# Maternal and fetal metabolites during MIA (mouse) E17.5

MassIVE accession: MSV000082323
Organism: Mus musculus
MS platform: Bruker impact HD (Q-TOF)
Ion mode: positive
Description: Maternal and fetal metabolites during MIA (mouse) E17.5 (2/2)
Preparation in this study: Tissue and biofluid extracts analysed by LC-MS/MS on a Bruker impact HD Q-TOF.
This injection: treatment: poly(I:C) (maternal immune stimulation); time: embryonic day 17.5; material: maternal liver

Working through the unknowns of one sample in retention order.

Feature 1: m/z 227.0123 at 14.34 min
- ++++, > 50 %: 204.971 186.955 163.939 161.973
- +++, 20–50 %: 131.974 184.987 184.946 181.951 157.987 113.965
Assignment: Reads as inorganic or metal-containing ion. This scan alone may not settle the call. (p = 0.78)

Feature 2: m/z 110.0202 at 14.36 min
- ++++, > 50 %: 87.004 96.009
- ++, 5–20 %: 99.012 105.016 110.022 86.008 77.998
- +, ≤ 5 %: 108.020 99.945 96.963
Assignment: Likely magnesium adduct ion: MgC2H7O2Na+. This scan alone may not settle the call. (p = 0.80)

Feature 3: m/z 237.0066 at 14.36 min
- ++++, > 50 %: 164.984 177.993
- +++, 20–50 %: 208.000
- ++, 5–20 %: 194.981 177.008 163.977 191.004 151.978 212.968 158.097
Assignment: Formula candidates: C10H6ClN2O3+ 0.30. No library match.

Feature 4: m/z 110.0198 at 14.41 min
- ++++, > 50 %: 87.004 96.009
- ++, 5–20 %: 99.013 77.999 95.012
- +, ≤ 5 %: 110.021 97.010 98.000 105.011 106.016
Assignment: Likely magnesium adduct ion: MgC2H7O2Na+. (p = 0.81)

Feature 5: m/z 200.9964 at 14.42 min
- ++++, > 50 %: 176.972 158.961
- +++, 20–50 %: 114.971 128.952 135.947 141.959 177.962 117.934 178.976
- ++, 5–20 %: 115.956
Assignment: Reads as inorganic or metal-containing ion. This scan alone may not settle the call. (p = 0.77)

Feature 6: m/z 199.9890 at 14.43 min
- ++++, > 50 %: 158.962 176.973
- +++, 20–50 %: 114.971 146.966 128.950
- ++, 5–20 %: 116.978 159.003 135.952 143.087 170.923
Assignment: Reads as inorganic or metal-containing ion. This scan alone may not settle the call. (p = 0.78)

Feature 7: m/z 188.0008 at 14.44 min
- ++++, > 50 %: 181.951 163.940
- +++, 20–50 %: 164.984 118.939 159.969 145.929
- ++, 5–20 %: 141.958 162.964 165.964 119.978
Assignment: Reads as inorganic or metal-containing ion. This scan alone may not settle the call. (p = 0.78)

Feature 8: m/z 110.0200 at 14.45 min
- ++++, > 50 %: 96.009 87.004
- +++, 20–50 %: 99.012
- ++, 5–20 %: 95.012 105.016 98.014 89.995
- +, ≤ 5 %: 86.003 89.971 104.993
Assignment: Likely magnesium adduct ion: MgC2H7O2Na+. This scan alone may not settle the call. (p = 0.80)

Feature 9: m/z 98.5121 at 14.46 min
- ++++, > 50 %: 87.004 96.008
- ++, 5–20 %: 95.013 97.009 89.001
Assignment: No confident formula. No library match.

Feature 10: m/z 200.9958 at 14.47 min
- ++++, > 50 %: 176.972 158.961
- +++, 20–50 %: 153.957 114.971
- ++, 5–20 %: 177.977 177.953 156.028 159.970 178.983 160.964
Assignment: Reads as inorganic or metal-containing ion. This scan alone may not settle the call. (p = 0.78)

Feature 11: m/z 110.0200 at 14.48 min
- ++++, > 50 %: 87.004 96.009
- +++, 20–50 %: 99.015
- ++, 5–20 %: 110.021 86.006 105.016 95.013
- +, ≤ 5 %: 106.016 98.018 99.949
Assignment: Likely magnesium adduct ion: MgC2H7O2Na+. This scan alone may not settle the call. (p = 0.80)

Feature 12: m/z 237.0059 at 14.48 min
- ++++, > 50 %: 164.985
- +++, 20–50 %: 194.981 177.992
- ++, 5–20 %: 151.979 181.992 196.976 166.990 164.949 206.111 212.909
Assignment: Formula candidates: C7H9O7S+ 0.16. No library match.

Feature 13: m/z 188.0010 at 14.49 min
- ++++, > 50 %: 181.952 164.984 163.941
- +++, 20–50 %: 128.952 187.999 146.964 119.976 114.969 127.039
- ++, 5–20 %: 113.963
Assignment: No confident formula. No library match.

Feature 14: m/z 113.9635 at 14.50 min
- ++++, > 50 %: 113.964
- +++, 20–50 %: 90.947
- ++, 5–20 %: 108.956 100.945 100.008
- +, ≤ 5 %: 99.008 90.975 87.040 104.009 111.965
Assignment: Reads as inorganic or metal-containing ion. (p = 0.80)

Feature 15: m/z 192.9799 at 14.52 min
- ++++, > 50 %: 192.980 [precursor] 164.985 [C4H5O5S+ loss of CO]
- ++, 5–20 %: 148.994 116.962 150.996 164.958
- +, ≤ 5 %: 162.968 134.975 [C3H3O4S+ loss of C2H2O2] 170.921 146.976
Assignment: Best ion formula, uncertain: C5H5O6S+. This scan alone may not settle the call. (p = 0.87)

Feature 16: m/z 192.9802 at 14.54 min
- ++++, > 50 %: 192.980 [precursor] 164.985 [C4H5O5S+ loss of CO]
- ++, 5–20 %: 148.989 [C4H5O4S+ loss of CO2] 134.971 151.980 182.997 178.966 [C4H3O6S+ loss of CH2] 120.960 [C2HO4S+ loss of C3H4O2] 116.962 145.963
Assignment: Best ion formula, uncertain: C5H5O6S+. (p = 0.89)

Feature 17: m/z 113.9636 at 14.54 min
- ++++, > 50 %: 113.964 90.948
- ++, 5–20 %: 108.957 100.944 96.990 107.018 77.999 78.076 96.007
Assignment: Likely iron adduct ion: FeC2H4NO+. (p = 0.96)

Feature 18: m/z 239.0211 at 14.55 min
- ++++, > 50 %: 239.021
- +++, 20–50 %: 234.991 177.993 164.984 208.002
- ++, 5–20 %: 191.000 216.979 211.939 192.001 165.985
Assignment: No confident formula. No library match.

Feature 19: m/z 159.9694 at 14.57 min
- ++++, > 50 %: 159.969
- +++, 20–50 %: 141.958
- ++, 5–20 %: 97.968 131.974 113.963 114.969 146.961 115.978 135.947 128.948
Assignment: Reads as inorganic or metal-containing ion. (p = 0.80)

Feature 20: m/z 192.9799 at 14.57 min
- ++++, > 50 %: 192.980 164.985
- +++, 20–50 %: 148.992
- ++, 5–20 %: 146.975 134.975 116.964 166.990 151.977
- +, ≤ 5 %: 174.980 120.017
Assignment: Reads as inorganic or metal-containing ion. (p = 0.80)

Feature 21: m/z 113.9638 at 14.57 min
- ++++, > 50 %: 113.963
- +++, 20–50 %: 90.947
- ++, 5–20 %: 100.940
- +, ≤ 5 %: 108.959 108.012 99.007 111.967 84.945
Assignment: Reads as inorganic or metal-containing ion. (p = 0.80)

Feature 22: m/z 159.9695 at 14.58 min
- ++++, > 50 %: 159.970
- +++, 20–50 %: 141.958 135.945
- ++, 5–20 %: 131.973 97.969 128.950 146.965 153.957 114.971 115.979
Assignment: Reads as inorganic or metal-containing ion. (p = 0.80)

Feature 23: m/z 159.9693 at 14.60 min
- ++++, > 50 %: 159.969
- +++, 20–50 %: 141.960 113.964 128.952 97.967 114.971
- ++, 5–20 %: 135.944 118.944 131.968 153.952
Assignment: Losses from the precursor: H2O to 141.960, CH2O2 to 113.964. No confident formula. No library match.

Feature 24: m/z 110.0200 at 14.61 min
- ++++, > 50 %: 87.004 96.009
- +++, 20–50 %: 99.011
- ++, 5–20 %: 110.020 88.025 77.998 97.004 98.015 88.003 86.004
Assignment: Likely magnesium adduct ion: MgC2H7O2Na+. This scan alone may not settle the call. (p = 0.80)

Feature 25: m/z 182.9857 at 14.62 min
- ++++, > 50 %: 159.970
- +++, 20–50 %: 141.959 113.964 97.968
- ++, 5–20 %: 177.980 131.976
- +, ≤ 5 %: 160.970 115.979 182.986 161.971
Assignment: Reads as inorganic or metal-containing ion. (p = 0.80)

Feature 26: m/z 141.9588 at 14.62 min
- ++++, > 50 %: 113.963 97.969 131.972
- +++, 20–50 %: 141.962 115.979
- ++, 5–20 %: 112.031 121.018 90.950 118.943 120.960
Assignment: Reads as inorganic or metal-containing ion. (p = 0.80)

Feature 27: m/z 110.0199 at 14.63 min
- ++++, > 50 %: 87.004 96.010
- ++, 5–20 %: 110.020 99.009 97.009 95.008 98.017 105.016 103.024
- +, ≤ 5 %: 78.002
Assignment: Likely magnesium adduct ion: MgC2H7O2Na+. This scan alone may not settle the call. (p = 0.80)

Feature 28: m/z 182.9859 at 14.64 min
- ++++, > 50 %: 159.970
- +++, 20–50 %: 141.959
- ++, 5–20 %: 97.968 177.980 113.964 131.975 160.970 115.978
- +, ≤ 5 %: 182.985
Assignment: Reads as inorganic or metal-containing ion. (p = 0.80)

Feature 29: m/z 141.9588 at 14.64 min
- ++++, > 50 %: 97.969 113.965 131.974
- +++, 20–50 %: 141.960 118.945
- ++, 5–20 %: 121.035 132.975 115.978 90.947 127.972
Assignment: Reads as inorganic or metal-containing ion. (p = 0.80)

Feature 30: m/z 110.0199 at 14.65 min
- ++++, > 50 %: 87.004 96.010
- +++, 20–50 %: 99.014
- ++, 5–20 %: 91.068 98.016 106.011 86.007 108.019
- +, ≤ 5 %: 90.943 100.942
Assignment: Likely magnesium adduct ion: MgC2H7O2Na+. This scan alone may not settle the call. (p = 0.80)

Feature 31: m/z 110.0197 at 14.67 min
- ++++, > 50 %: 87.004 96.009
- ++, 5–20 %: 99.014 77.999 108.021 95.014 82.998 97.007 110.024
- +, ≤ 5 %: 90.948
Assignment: Likely magnesium adduct ion: MgC2H7O2Na+. (p = 0.81)

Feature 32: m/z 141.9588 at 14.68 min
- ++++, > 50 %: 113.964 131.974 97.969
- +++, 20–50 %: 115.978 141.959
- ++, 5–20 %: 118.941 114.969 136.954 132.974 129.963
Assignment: Reads as inorganic or metal-containing ion. (p = 0.80)

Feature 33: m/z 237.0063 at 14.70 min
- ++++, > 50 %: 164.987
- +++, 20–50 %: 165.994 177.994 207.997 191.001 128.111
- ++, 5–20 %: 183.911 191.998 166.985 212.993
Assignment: Losses from the precursor: CH2O2 to 191.001. No confident formula. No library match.

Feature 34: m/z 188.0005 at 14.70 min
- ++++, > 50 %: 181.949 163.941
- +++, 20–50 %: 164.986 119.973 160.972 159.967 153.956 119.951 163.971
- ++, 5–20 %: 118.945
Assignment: Reads as inorganic or metal-containing ion. This scan alone may not settle the call. (p = 0.78)
